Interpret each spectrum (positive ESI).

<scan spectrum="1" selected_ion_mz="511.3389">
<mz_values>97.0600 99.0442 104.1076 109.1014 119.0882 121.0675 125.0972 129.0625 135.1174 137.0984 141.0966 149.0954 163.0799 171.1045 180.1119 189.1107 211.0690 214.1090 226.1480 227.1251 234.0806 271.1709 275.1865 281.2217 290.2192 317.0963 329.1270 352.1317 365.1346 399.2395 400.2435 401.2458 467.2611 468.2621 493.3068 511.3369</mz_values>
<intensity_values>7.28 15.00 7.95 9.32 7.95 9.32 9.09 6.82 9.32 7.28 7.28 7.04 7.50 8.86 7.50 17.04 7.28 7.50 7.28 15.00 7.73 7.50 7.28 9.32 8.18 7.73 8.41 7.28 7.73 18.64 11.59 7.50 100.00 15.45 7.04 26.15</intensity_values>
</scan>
Fragments with one fitting formula: 135.1174 C10H15+, 109.1014 C8H13+, 104.1076 C5H14NO+. No confident formula. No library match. Elutes at 5.5 min.

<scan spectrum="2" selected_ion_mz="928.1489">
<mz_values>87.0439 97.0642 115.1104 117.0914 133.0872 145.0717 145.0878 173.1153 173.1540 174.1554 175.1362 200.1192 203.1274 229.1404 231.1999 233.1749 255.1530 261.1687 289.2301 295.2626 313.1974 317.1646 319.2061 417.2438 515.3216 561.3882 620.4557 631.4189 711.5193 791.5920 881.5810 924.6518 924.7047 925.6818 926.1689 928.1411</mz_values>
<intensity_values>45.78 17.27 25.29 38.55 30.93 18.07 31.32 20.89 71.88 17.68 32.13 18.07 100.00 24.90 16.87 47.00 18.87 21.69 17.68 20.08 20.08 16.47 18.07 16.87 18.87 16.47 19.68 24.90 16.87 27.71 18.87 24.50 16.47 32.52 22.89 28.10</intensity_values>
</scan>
Fragments with one fitting formula: 117.0914 C6H13O2+, 87.0439 C4H7O2+. No confident formula. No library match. Elutes at 9.3 min.

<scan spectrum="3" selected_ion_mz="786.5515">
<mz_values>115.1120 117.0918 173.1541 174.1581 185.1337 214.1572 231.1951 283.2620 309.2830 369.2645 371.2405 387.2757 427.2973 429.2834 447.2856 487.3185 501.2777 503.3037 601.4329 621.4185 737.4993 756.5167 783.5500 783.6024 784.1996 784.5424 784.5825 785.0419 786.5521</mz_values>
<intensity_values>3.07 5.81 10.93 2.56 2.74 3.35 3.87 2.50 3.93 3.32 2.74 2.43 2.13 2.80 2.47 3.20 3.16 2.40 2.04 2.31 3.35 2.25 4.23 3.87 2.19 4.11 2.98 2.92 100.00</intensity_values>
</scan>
Fragments with one fitting formula: 173.1541 C10H21O2+, 117.0918 C6H13O2+, 115.1120 C7H15O+. No confident formula. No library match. Elutes at 9.4 min.

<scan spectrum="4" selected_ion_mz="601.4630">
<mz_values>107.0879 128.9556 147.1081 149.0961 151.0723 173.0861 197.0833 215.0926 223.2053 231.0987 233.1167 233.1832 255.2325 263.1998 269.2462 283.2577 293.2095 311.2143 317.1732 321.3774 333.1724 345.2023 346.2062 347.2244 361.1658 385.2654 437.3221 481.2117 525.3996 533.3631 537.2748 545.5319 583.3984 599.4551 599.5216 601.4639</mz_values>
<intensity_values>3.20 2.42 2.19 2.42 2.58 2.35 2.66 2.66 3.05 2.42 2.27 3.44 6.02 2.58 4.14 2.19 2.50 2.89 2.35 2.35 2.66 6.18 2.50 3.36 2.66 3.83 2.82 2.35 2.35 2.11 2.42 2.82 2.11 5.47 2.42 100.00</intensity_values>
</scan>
Best ion formula, uncertain: C32H66NaO8+. Another ion of the same compound would help confirm this. Elutes at 8.4 min.

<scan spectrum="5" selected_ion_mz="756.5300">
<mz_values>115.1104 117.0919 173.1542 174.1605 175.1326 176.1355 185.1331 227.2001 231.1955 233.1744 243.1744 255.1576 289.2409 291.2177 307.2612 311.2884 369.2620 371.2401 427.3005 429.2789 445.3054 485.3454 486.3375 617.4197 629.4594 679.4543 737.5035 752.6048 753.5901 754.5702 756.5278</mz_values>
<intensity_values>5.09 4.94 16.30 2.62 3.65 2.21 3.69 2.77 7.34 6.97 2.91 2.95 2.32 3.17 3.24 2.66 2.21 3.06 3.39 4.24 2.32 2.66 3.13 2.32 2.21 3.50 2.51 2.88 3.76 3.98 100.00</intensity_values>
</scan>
Fragments with one fitting formula: 173.1542 C10H21O2+, 117.0919 C6H13O2+. No confident formula. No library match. Elutes at 9.2 min.

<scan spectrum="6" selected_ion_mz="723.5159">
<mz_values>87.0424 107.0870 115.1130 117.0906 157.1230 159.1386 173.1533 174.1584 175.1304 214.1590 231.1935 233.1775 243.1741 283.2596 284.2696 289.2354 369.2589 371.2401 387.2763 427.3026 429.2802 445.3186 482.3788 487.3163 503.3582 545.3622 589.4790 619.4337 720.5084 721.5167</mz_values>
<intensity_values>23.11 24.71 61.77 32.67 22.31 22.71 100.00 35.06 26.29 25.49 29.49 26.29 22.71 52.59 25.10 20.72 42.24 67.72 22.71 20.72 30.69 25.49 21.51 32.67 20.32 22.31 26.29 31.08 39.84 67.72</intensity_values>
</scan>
Fragments with one fitting formula: 159.1386 C9H19O2+, 157.1230 C9H17O2+. No confident formula. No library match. Elutes at 8.8 min.

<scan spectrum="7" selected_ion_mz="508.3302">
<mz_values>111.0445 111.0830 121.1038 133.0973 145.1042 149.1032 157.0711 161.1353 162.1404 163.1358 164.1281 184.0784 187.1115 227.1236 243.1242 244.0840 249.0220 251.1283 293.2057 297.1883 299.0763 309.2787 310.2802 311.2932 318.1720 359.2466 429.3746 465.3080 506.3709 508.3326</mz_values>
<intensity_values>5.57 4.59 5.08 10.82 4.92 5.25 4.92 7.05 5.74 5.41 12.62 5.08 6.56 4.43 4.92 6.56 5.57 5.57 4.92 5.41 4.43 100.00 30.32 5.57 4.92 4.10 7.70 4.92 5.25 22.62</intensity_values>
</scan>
Fragments with one fitting formula: 164.1281 C7H18NO3+, 111.0445 C6H7O2+. No confident formula. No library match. Elutes at 6.4 min.

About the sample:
Source: Homo sapiens
Mass spectrometer: maXis
Treatment: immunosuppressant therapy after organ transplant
Material: hand skin swab
Side: Right
Extract: methanol 100%
Time: clinic visit
Clinical group: transplant recipients, chronic illness
Method: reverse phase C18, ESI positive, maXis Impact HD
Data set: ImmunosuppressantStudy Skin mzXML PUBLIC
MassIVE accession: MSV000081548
